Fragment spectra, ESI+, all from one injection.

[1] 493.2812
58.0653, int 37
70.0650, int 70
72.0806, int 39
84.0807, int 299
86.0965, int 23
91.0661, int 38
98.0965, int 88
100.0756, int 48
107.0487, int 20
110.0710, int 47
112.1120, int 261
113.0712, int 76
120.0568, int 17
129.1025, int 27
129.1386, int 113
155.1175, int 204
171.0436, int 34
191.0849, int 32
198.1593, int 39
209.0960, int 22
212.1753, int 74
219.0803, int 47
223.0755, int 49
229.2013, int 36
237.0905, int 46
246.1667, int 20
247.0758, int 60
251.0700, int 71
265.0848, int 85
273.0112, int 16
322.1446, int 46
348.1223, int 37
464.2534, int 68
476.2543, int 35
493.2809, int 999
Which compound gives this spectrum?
Tentatively O=C1CC2NCCCNCCCCN(CCCN1)C(=O)C1c3c(cccc32)OC1c1ccc(O)cc1 or a related isomer (C28H36N4O4, [M+H]+). tR 194 s.
Ranked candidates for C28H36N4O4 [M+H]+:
O=C1C2c3cc(ccc3OC2c2ccc(O)cc2)C2CC(O)=NCCCN1CCCCNCCCN2 (0.30)
O=C1CC2NCCCNCCCCN(CCCN1)C(=O)C1c3c(cccc32)OC1c1ccc(O)cc1 (0.18)
O=C1CC2NCCCNCCCCN(CCCN1)C(=O)C=Cc1ccc(O)c(c1)Oc1ccc2cc1 (0.08)
something else (0.44)
Annotated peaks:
58.0653 C3H8N+
70.0650 C4H8N+
72.0806 C4H10N+
84.0807 C5H10N+
86.0965 C5H12N+
98.0965 C6H12N+
100.0756 C5H10NO+
107.0487 C7H7O+
110.0710 C5H8N3+
112.1120 C7H14N+
113.0712 C5H9N2O+
129.1025 C6H13N2O+
129.1386 C7H17N2+
155.1175 C8H15N2O+
171.0436 C11H7O2+
191.0849 C15H11+
198.1593 C10H20N3O+
209.0960 C15H13O+
212.1753 C11H22N3O+
219.0803 C16H11O+
223.0755 C15H11O2+
229.2013 C11H25N4O+
237.0905 C16H13O2+
247.0758 C17H11O2+
251.0700 C16H11O3+
322.1446 C20H20NO3+
348.1223 C21H18NO4+
464.2534 C27H34N3O4+ (loss of CH3N)
476.2543 C28H34N3O4+ (loss of NH3)
493.2809 C28H37N4O4+ (precursor)

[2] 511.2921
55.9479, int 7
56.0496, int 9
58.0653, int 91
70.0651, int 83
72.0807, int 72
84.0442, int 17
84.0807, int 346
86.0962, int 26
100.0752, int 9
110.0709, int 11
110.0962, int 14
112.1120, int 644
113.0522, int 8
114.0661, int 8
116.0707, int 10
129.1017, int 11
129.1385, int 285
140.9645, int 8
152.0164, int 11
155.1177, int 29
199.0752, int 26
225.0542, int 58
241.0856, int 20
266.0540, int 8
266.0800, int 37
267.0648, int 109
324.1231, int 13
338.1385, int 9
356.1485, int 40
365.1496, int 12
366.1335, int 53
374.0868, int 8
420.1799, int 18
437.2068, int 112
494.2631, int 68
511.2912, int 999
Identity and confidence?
Best ion formula, uncertain: C28H39N4O5+. Another ion of the same compound would help confirm this. tR 194 s.
Annotated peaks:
58.0653 C3H8N+
70.0651 C4H8N+
72.0807 C4H10N+
84.0807 C5H10N+
86.0962 C5H12N+
112.1120 C7H14N+
129.1385 C7H17N2+
155.1177 C8H15N2O+
225.0542 C14H9O3+
267.0648 C16H11O4+
356.1485 C20H22NO5+
366.1335 C21H20NO5+
437.2068 C25H29N2O5+ (loss of C3H10N2)
494.2631 C28H36N3O5+ (loss of NH3)
511.2912 C28H39N4O5+ (precursor)

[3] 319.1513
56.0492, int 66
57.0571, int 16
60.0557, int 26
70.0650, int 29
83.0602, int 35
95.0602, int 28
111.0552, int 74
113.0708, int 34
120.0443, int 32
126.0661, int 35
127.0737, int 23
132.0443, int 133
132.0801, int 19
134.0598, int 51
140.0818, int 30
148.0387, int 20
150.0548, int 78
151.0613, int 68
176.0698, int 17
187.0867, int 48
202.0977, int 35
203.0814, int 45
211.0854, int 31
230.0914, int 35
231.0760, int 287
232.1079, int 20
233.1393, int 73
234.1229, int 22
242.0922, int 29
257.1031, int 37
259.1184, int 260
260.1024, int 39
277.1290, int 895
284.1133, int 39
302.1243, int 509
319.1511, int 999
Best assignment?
Best ion formula, uncertain: C14H19N6O3+. A better scan would help confirm this. tR 194 s.
Annotated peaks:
56.0492 C3H6N+
111.0552 C5H7N2O+
132.0443 C8H6NO+
134.0598 C8H8NO+
150.0548 C8H8NO2+
151.0613 C6H7N4O+
187.0867 C11H11N2O+
203.0814 C11H11N2O2+
231.0760 C12H11N2O3+ (loss of C2H8N4)
233.1393 C12H17N4O+ (loss of C2H2N2O2)
257.1031 C13H13N4O2+ (loss of CH6N2O)
259.1184 C13H15N4O2+ (loss of CH4N2O)
260.1024 C13H14N3O3+ (loss of CH5N3)
277.1290 C13H17N4O3+ (loss of CH2N2)
284.1133 C14H14N5O2+ (loss of H2O + NH3)
302.1243 C14H16N5O3+ (loss of NH3)
319.1511 C14H19N6O3+ (precursor)

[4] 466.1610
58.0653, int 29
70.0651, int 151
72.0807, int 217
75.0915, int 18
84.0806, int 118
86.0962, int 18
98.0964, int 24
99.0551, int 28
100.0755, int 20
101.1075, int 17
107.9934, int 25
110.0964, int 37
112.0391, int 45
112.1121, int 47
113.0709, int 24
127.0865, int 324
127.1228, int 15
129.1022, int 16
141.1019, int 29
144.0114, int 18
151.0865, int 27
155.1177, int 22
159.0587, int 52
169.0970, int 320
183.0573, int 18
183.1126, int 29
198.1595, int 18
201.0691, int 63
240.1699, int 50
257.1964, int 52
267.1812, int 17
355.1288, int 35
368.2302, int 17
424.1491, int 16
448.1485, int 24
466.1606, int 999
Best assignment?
Candidate ion formulas, none certain: C24H24N3O7+ (score 0.80, explains 88%); C25H28N3O2S2+ (score 0.15, explains 96%). Top candidate: [M+H]+ of C24H23N3O7. Under C24H24N3O7+: assigned ions: 448.1485 C24H22N3O6+, 424.1491 C22H22N3O6+, 355.1288 C19H19N2O5+, 201.0691 C16H9+, 183.1126 C9H15N2O2+, 169.0970 C8H13N2O2+, 155.1177 C8H15N2O+, 151.0865 C8H11N2O+, 141.1019 C7H13N2O+, 129.1022 C6H13N2O+, 127.1228 C7H15N2+, 127.0865 C6H11N2O+, 113.0709 C5H9N2O+, 112.1121 C7H14N+, 112.0391 C5H6NO2+, 110.0964 C7H12N+, 107.9934 CH2NO5+, 101.1075 C5H13N2+, 100.0755 C5H10NO+, 99.0551 C4H7N2O+, 98.0964 C6H12N+, 86.0962 C5H12N+, 84.0806 C5H10N+, 75.0915 C3H11N2+, 72.0807 C4H10N+, 70.0651 C4H8N+, 58.0653 C3H8N+. tR 196 s.

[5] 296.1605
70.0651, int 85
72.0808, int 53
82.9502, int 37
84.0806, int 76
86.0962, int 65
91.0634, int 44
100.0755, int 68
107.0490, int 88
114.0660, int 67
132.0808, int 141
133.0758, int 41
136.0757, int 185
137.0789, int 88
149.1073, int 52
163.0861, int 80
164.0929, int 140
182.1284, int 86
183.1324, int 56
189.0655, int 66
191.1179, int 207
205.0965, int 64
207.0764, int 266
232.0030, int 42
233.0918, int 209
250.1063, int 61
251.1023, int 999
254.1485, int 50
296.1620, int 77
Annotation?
Ion formula C14H22N3O4+; adduct and structure open. A better scan would help confirm this. tR 196 s.
Annotated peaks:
70.0651 C4H8N+
72.0808 C4H10N+
84.0806 C5H10N+
86.0962 C5H12N+
100.0755 C5H10NO+
107.0490 C7H7O+
114.0660 C4H8N3O+
132.0808 C9H10N+
133.0758 C8H9N2+
136.0757 C8H10NO+
149.1073 C9H13N2+
163.0861 C9H11N2O+
182.1284 C9H16N3O+
191.1179 C11H15N2O+
205.0965 C11H13N2O2+ (loss of C3H9NO2)
207.0764 C10H11N2O3+ (loss of C4H11NO)
233.0918 C12H13N2O3+ (loss of C2H9NO)
250.1063 C13H16NO4+ (loss of CH6N2)
251.1023 C12H15N2O4+ (loss of C2H7N)
296.1620 C14H22N3O4+ (precursor)

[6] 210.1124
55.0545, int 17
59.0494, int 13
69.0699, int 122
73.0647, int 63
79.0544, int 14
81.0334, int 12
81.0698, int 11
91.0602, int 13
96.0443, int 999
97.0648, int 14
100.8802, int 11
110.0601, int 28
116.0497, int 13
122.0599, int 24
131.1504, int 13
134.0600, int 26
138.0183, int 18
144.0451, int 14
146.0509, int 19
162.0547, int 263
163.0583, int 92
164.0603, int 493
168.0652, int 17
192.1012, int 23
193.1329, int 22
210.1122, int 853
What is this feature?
Best ion formula, uncertain: C11H16NO3+. tR 198 s.
Ranked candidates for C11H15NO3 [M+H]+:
2-(3-hydroxypyridin-1-ium-1-yl)-4-methylpentanoate, CC(C)CC(C(=O)[O-])[n+]1cccc(O)c1 (0.14)
something else (0.86)
Annotated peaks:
69.0699 C5H9+
73.0647 C4H9O+
96.0443 C5H6NO+
162.0547 C9H8NO2+ (loss of C2H8O)
210.1122 C11H16NO3+ (precursor)

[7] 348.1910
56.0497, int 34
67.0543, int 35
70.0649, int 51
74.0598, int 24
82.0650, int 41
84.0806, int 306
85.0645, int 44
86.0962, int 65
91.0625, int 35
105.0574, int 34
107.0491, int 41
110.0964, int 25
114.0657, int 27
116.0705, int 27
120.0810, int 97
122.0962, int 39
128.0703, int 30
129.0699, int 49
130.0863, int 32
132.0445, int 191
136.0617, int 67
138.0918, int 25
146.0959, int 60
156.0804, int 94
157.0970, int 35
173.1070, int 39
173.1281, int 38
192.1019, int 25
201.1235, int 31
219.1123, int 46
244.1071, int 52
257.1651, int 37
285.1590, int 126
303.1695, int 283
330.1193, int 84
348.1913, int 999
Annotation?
Best ion formula, uncertain: C18H26N3O4+. Another ion of the same compound would help confirm this. tR 198 s.
Annotated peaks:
56.0497 C3H6N+
67.0543 C5H7+
70.0649 C4H8N+
74.0598 C3H8NO+
82.0650 C5H8N+
84.0806 C5H10N+
85.0645 C5H9O+
86.0962 C5H12N+
105.0574 C7H7N+•
107.0491 C7H7O+
110.0964 C7H12N+
114.0657 C4H8N3O+
116.0705 C5H10NO2+
120.0810 C8H10N+
122.0962 C8H12N+
128.0703 C6H10NO2+
129.0699 C10H9+
130.0863 C6H12NO2+
132.0445 C8H6NO+
138.0918 C8H12NO+
146.0959 C10H12N+
156.0804 C11H10N+
157.0970 C7H13N2O2+
173.1070 C11H13N2+
173.1281 C8H17N2O2+
192.1019 C11H14NO2+
201.1235 C9H17N2O3+
219.1123 C12H15N2O2+
244.1071 C13H14N3O2+
257.1651 C16H21N2O+ (loss of C2H5NO3)
285.1590 C17H21N2O2+ (loss of CH5NO2)
303.1695 C17H23N2O3+ (loss of CH3NO)
348.1913 C18H26N3O4+ (precursor)

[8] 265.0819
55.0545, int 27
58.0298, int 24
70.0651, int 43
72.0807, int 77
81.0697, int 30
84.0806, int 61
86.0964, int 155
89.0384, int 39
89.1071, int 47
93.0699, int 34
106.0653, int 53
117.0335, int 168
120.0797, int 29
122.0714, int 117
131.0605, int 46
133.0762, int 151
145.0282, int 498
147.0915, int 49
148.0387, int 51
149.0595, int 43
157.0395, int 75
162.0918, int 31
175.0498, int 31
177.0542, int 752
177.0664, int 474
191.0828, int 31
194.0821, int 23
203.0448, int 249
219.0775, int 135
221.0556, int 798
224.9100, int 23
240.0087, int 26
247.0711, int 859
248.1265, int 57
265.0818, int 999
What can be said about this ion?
[M+H]+ of C12H12N2O5, probably temodox, Cc1c(C(=O)OCCO)[n+]([O-])c2ccccc2[n+]1[O-]. tR 199 s.
Ranked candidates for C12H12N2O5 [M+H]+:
temodox, Cc1c(C(=O)OCCO)[n+]([O-])c2ccccc2[n+]1[O-] (0.73)
something else (0.27)
Annotated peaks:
70.0651 C4H8N+
89.0384 C7H5+
106.0653 C7H8N+
117.0335 C8H5O+
131.0605 C8H7N2+
133.0762 C8H9N2+
145.0282 C9H5O2+
147.0915 C9H11N2+
148.0387 C8H6NO2+
149.0595 C9H9O2+
157.0395 C9H5N2O+
177.0542 C10H9O3+ (loss of C2H4N2O2)
177.0664 C9H9N2O2+ from *c1c(C)[n+]([O-])c2ccccc2[n+]1[O-]
203.0448 C10H7N2O3+ from *C(=O)c1c(C)[n+]([O-])c2ccccc2[n+]1[O-]
221.0556 C10H9N2O4+ (loss of C2H4O)
247.0711 C12H11N2O4+ (loss of H2O)
265.0818 C12H13N2O5+ (precursor)

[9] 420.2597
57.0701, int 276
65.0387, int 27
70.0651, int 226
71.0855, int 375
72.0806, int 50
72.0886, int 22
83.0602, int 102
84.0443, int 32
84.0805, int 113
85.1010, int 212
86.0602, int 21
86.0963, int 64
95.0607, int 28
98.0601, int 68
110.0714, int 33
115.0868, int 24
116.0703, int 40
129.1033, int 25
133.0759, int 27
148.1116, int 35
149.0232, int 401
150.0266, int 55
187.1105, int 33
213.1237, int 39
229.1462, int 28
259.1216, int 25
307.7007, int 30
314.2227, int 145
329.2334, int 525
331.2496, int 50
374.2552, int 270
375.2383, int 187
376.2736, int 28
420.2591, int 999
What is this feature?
Best ion formula, uncertain: C21H34N5O4+. tR 200 s.
Annotated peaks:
57.0701 C4H9+
65.0387 C5H5+
70.0651 C4H8N+
71.0855 C5H11+
72.0806 C4H10N+
83.0602 C4H7N2+
84.0443 C4H6NO+
84.0805 C5H10N+
85.1010 C6H13+
86.0602 C4H8NO+
86.0963 C5H12N+
95.0607 C5H7N2+
98.0601 C5H8NO+
110.0714 C5H8N3+
115.0868 C5H11N2O+
116.0703 C5H10NO2+
133.0759 C8H9N2+
148.1116 C10H14N+
149.0232 C8H5O3+
213.1237 C10H17N2O3+
314.2227 C19H28N3O+
329.2334 C19H29N4O+ (loss of C2H5NO3)
331.2496 C19H31N4O+ (loss of C2H3NO3)
374.2552 C20H32N5O2+ (loss of CH2O2)
375.2383 C20H31N4O3+ (loss of CH3NO)
420.2591 C21H34N5O4+ (precursor)

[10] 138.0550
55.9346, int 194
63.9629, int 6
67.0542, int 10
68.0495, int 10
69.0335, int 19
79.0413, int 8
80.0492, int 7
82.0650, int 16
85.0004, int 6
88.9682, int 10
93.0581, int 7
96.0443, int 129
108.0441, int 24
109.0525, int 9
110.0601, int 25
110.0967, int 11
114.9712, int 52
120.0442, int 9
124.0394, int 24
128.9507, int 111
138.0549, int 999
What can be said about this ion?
Ion formula C7H8NO2+; adduct and structure open. tR 200 s.

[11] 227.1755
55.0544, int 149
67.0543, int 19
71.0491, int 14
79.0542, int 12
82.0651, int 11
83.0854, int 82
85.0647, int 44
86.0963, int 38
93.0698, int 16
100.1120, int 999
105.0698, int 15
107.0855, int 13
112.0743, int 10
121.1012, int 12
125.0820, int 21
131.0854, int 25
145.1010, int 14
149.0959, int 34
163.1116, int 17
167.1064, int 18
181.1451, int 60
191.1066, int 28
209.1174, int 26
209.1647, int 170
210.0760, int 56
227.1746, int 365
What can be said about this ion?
Best ion formula, uncertain: C12H23N2O2+. tR 200 s.
Annotated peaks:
55.0544 C4H7+
83.0854 C6H11+
85.0647 C5H9O+
100.1120 C6H14N+
209.1647 C12H21N2O+ (loss of H2O)
227.1746 C12H23N2O2+ (precursor)

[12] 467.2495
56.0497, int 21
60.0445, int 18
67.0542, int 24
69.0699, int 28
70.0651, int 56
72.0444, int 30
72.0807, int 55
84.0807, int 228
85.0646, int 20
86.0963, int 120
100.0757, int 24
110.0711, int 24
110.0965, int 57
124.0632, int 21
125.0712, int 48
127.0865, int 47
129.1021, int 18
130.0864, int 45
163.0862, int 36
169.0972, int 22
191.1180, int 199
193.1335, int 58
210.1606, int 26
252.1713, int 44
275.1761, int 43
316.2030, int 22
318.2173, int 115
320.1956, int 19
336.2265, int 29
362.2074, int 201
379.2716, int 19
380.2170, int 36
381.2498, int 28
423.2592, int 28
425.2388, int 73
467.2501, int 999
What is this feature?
Best ion formula, uncertain: C22H35N4O7+. tR 200 s.
Ranked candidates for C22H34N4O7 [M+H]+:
CC(=O)NC(CCCCN=c1ccn(CCCCC(NC(C)=O)C(=O)O)c(C)c1O)C(=O)O (0.11)
something else (0.89)
Annotated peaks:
56.0497 C3H6N+
60.0445 C2H6NO+
67.0542 C5H7+
69.0699 C5H9+
70.0651 C4H8N+
72.0444 C3H6NO+
72.0807 C4H10N+
84.0807 C5H10N+
85.0646 C5H9O+
86.0963 C5H12N+
100.0757 C5H10NO+
110.0711 C5H8N3+
110.0965 C7H12N+
125.0712 C6H9N2O+
127.0865 C6H11N2O+
129.1021 C6H13N2O+
130.0864 C6H12NO2+
163.0862 C9H11N2O+
169.0972 C8H13N2O2+
191.1180 C11H15N2O+
193.1335 C11H17N2O+
210.1606 C11H20N3O+
252.1713 C13H22N3O2+
275.1761 C16H23N2O2+
318.2173 C18H28N3O2+
320.1956 C17H26N3O3+
362.2074 C19H28N3O4+
380.2170 C19H30N3O5+ (loss of C3H5NO2)
381.2498 C19H33N4O4+ (loss of C3H2O3)
423.2592 C21H35N4O5+ (loss of CO2)
425.2388 C20H33N4O6+ (loss of C2H2O)
467.2501 C22H35N4O7+ (precursor)

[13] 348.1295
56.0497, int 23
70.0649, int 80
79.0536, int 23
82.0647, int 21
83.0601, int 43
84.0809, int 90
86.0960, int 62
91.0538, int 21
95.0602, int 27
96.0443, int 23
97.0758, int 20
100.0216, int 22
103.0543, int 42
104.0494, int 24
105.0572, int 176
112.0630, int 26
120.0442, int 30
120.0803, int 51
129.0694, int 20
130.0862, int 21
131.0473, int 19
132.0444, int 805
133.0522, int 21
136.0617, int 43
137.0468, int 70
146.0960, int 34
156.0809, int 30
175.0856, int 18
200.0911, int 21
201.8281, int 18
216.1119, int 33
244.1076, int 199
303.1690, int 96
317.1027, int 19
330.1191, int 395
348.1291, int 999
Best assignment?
Best ion formula, uncertain: C15H18N5O5+. Another ion of the same compound would help confirm this. tR 202 s.
Annotated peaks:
70.0649 C4H8N+
83.0601 C4H7N2+
84.0809 C5H10N+
86.0960 C5H12N+
103.0543 C8H7+
105.0572 C7H7N+•
120.0803 C8H10N+
132.0444 C8H6NO+
136.0617 C5H6N5+
146.0960 C10H12N+
244.1076 C13H14N3O2+
330.1191 C15H16N5O4+ (loss of H2O)
348.1291 C15H18N5O5+ (precursor)

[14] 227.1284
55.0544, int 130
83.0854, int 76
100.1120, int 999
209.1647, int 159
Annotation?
Ion formula C12H19O4+; adduct and structure open. A better scan would help confirm this. Some main peaks are unassigned, so the spectrum may be mixed. tR 204 s.

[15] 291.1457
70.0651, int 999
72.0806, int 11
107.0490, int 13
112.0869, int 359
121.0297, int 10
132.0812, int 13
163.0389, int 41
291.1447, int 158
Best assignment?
Candidate ion formulas, none certain: C14H19N4O3+ (score 0.31, explains 95%). Fragments with one fitting formula: 112.0869 C5H10N3+, 70.0651 C4H8N+. Possible markers: 70.0651 (proline immonium). tR 204 s.

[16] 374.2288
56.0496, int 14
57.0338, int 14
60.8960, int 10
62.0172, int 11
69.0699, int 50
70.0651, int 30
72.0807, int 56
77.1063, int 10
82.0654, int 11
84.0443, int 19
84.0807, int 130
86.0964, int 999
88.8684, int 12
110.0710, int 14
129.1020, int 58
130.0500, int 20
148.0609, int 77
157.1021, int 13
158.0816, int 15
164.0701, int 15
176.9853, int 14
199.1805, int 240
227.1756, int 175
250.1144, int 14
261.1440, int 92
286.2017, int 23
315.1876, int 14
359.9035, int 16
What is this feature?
Tentatively Ile-Ile-Glu, CCC(C)C(N)C(=O)NC(C(=O)NC(CCC(=O)O)C(=O)O)C(C)CC or a related isomer (C17H31N3O6, [M+H]+). tR 205 s.
Ranked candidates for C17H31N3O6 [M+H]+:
Ile-Ile-Glu, CCC(C)C(N)C(=O)NC(C(=O)NC(CCC(=O)O)C(=O)O)C(C)CC (0.17)
Leu-Leu-Glu, CC(C)CC(N)C(=O)NC(CC(C)C)C(=O)NC(CCC(=O)O)C(=O)O (0.10)
Ile-Leu-Glu, CCC(C)C(N)C(=O)NC(CC(C)C)C(=O)NC(CCC(=O)O)C(=O)O (0.07)
Leu-Ile-Glu, CCC(C)C(NC(=O)C(N)CC(C)C)C(=O)NC(CCC(=O)O)C(=O)O (0.05)
something else (0.61)
Annotated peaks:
69.0699 C5H9+
72.0807 C4H10N+
84.0807 C5H10N+
86.0964 C5H12N+
129.1020 C6H13N2O+
148.0609 C5H10NO4+
199.1805 C11H23N2O+
227.1756 C12H23N2O2+
261.1440 C11H21N2O5+

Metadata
Organism: Mus musculus
Instrument: Q Exactive
Study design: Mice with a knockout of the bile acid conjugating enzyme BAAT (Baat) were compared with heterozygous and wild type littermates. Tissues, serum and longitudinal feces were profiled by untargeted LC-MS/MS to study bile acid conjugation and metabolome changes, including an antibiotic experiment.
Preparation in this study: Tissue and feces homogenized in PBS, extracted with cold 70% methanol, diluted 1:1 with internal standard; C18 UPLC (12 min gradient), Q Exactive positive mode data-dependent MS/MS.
Extract: 70% methanol
Material: feces
Genotype: Baat knockout
Dataset: BAAT knockout mouse metabolome
Repository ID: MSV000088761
